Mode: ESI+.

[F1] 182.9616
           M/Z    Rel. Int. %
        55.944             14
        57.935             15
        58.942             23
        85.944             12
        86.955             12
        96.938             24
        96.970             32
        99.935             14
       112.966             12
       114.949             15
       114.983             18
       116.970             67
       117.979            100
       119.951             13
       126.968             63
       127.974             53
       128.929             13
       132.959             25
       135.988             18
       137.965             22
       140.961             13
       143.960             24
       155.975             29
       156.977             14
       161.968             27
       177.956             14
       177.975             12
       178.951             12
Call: Reads as inorganic or metal-containing ion. It comes off at 27.2 min.

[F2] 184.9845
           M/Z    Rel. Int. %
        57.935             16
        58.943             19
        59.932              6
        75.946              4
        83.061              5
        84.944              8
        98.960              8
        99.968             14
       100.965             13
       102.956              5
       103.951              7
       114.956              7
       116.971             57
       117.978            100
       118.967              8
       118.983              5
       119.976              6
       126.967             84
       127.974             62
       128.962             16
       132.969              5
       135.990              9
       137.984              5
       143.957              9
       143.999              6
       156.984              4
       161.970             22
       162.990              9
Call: Reads as inorganic or metal-containing ion. It comes off at 27.3 min.

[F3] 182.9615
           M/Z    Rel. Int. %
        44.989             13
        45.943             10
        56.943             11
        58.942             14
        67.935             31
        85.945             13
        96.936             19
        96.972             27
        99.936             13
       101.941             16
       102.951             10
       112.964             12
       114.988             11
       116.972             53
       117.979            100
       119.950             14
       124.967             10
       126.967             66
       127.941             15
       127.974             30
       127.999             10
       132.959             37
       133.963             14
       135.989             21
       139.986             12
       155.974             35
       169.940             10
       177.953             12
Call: Reads as inorganic or metal-containing ion. It comes off at 27.2 min.

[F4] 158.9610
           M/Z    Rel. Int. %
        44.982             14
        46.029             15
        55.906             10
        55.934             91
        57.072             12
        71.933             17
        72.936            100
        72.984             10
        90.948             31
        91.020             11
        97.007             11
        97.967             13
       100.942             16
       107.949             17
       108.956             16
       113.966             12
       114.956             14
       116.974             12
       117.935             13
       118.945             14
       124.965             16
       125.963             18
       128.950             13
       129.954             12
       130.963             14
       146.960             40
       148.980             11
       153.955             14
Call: Reads as inorganic or metal-containing ion. It comes off at 27.4 min.

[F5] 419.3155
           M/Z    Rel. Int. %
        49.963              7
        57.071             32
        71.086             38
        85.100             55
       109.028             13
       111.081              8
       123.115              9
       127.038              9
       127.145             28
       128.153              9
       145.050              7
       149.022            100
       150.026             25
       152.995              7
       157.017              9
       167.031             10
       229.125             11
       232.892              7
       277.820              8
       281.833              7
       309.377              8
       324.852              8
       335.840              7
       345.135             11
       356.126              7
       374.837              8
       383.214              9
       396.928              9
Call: Composition C26H43O4+; not identified further. It comes off at 27.3 min.

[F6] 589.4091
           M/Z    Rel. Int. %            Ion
        57.068              4
        69.071             12        C5H9+
        71.085              4       C5H11+
        78.042              3
        95.088              3
        96.087              3
        97.102              7
       105.084              4
       142.887              4
       145.028             19      C9H5O2+
       149.058              4
       177.055            100     C10H9O3+
       177.163              3
       178.058             15
       178.930              3
       244.214              4
       264.048              4
       265.179              3
       291.055              3
       337.284              4
       587.470              4
       589.412             34    precursor
Call: Tentative composition C35H57O7+. A better scan would help confirm this. It comes off at 27.2 min.

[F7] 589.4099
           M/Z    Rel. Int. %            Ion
       117.035              7
       145.028             18      C9H5O2+
       149.060              5      C9H9O2+
       177.054            100     C10H9O3+
       178.057             10
       195.065              3
       313.272              3
       589.408             15    precursor
Call: Tentative composition C35H57O7+. It comes off at 27.2 min.

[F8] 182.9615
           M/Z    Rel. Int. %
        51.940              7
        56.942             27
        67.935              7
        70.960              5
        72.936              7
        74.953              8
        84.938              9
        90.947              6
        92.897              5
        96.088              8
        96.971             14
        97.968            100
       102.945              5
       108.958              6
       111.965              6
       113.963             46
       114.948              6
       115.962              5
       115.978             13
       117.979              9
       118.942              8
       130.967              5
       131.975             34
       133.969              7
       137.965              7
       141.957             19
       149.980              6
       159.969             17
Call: Reads as inorganic or metal-containing ion. It comes off at 27.4 min.

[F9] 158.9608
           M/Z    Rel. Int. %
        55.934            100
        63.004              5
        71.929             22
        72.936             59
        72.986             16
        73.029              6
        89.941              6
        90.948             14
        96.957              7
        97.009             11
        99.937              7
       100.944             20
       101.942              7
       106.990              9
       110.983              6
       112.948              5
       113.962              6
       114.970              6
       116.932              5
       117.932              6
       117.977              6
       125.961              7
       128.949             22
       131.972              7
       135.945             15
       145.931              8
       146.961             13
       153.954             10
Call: Reads as inorganic or metal-containing ion. It comes off at 27.4 min.

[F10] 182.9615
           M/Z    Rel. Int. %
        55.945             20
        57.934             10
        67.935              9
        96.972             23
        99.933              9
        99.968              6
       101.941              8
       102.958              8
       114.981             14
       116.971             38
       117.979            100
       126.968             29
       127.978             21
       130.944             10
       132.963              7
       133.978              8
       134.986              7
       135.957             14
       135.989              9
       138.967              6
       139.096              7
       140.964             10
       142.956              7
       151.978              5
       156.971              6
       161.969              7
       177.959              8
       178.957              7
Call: Reads as inorganic or metal-containing ion. It comes off at 27.2 min.

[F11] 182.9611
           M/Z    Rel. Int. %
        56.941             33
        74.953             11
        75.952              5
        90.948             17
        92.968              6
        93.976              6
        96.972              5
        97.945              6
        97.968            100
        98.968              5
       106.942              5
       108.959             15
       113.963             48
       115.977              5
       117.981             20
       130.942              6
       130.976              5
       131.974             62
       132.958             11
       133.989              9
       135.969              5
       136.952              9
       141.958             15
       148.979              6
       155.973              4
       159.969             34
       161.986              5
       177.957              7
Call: Reads as inorganic or metal-containing ion. It comes off at 27.4 min.

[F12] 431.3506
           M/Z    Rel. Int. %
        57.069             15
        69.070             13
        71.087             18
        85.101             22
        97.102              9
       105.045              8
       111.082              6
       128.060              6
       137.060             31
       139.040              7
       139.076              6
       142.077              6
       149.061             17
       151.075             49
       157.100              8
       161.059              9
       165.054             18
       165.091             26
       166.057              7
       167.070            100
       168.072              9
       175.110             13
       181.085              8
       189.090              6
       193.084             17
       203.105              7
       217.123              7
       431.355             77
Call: Formula candidates: C28H47O3+ (59% of fragment height). Under C28H47O3+: fragment formulas: 203.105 C13H15O2+, 189.090 C12H13O2+, 181.085 C10H13O3+, 167.070 C9H11O3+, 165.091 C10H13O2+, 165.054 C9H9O3+, 161.059 C10H9O2+, 157.100 C12H13+, 151.075 C9H11O2+, 139.076 C8H11O2+, 137.060 C8H9O2+, 97.102 C7H13+, 85.101 C6H13+, 69.070 C5H9+. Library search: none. It comes off at 27.0 min.

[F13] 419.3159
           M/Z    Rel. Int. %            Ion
        57.017              5
        57.070             36        C4H9+
        58.997              4
        71.086             54       C5H11+
        72.087              4
        85.101             44       C6H13+
       121.030              4
       124.945              4
       127.148              9       C9H19+
       137.129              4
       149.023            100      C8H5O3+
       150.026              3
       340.264              4
Call: Likely formula C26H42O4 ([M+H]+, ion C26H43O4+). Likely class: Benzene and substituted derivatives. A better scan would help confirm this. It comes off at 27.1 min.
Candidates for C26H42O4 [M+H]+, with the chance of each: Diisononyl phthalate, CC(C)CCCCCCOC(=O)c1ccccc1C(=O)OCCCCCCC(C)C, p=0.26; Octyl decyl phthalate, CCCCCCCCCCOC(=O)c1ccccc1C(=O)OCCCCCCCC, p=0.06; Dinonyl phthalate, CCCCCCCCCOC(=O)c1ccccc1C(=O)OCCCCCCCCC, p=0.04; bis(4,5,5-trimethylhexyl) benzene-1,2-dicarboxylate, CC(CCCOC(=O)c1ccccc1C(=O)OCCCC(C)C(C)(C)C)C(C)(C)C, p=0.03; bis(4,5-dimethylheptyl) benzene-1,2-dicarboxylate, CCC(C)C(C)CCCOC(=O)c1ccccc1C(=O)OCCCC(C)C(C)CC, p=0.03; other, p=0.58

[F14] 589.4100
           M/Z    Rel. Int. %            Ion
        81.069              4
        89.037              3
       111.080              3
       117.032             16
       145.030             29
       149.058              4
       177.054            100     C10H9O3+
       178.056             11
       179.060              6
       201.108              3
       216.075              3
       259.210              3
       589.411             23    precursor
Call: Tentative composition C35H57O7+. A better scan would help confirm this. It comes off at 27.2 min.

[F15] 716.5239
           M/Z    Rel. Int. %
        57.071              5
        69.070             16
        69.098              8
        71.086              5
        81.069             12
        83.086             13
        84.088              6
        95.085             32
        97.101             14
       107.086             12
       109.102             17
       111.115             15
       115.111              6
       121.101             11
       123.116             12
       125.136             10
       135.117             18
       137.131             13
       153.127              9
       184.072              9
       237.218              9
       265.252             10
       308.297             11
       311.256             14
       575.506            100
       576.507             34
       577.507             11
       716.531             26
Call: Composition C39H75NO8P+; not identified further. A better scan would help confirm this. It comes off at 27.2 min.

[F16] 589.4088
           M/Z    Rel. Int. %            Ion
        71.086              5       C5H11+
        79.055              3
        81.070              5        C6H9+
        82.073              4
        95.085              9       C7H11+
        97.100              5
        99.095              4
       117.034              9
       126.132              3
       145.028             41      C9H5O2+
       152.998              4
       163.148              3
       177.055            100     C10H9O3+
       178.058             11
       179.180              3
       189.161              3
       237.221              3
       261.218              4
       327.659              4
       378.243              4
       589.413             29    precursor
Call: Tentative composition C35H57O7+. It comes off at 27.2 min.
Candidates for C35H56O7 [M+H]+, with the chance of each: COc1cc(C=CC(=O)OCC2COC(=O)CCCCCCCCCCCCCCCCCCCCCO2)ccc1O, p=0.40; other, p=0.60

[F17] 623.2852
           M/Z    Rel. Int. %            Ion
       243.156              6
       257.229              5
       433.251              6     C32H33O+
       435.226             14  C26H31N2O4+
       436.216             10
       439.181              5
       449.233              8
       450.252             10   C30H32N3O+
       463.211              8
       477.228             22  C30H29N4O2+
       477.273              6
       478.237             13   C32H32NO3+
       486.203              6
       504.246              5
       536.251              5
       536.284              5
       545.258              8
       547.279              7
       549.257             11
       551.242              8
       561.251              7 C34H33N4O4+ loss of C2H6O2
       563.262              7 C34H35N4O4+ loss of C2H4O2
       564.272             67
       565.278             24 C34H37N4O4+ loss of C2H2O2
       566.283             11
       605.272              9 C36H37N4O5+ loss of H2O
       606.269              5
       623.288            100    precursor
Call: Likely formula C36H38N4O6 ([M+H]+, ion C36H39N4O6+). Likely class: Tetrapyrroles and derivatives. It comes off at 27.2 min.
Candidates for C36H38N4O6 [M+H]+, with the chance of each: CCC1=C(C)C(=O)NC1=Cc1[nH]c(C#CC#Cc2[nH]c(C=C3NC(=O)C(C)=C3CC)c(C)c2CCC(=O)O)c(CCC(=O)O)c1C, p=0.38; other, p=0.62

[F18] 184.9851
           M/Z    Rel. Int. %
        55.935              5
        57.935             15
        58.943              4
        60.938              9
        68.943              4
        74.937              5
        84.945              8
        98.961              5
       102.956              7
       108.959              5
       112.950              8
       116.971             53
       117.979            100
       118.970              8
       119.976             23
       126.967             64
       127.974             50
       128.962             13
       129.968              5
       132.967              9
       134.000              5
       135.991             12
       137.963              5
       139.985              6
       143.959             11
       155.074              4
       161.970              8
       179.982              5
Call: Reads as inorganic or metal-containing ion. It comes off at 27.3 min.

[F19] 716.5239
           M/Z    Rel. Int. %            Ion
        69.070             36        C5H9+
        79.053              9
        81.070             25        C6H9+
        83.085              9       C6H11+
        95.086             25       C7H11+
        97.067              7
        97.102             17       C7H13+
       107.085             16       C8H11+
       107.114              8
       111.117             23       C8H15+
       121.101             42       C9H13+
       123.117             15       C9H15+
       125.131             11
       135.116             14      C10H15+
       141.128              7      C9H17O+
       149.132             21      C11H17+
       169.174              7
       177.167             10
       184.072             12   C5H15NO4P+
       237.222             22     C16H29O+
       238.232              7
       265.255             10
       308.290              9
       339.287              7    C21H39O3+
       575.504            100    C37H67O4+
       576.508             64  C33H71NO4P+
       577.517             13    C37H69O4+
       716.526             44    precursor
Call: Composition C39H75NO8P+; not identified further. Likely class: Glycerophospholipids. A better scan would help confirm this. It comes off at 27.2 min.

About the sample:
Instrument: Bruker Daltonics maXis series
Method: concentrated injection, positive mode
Run type: pooled QC
Dataset: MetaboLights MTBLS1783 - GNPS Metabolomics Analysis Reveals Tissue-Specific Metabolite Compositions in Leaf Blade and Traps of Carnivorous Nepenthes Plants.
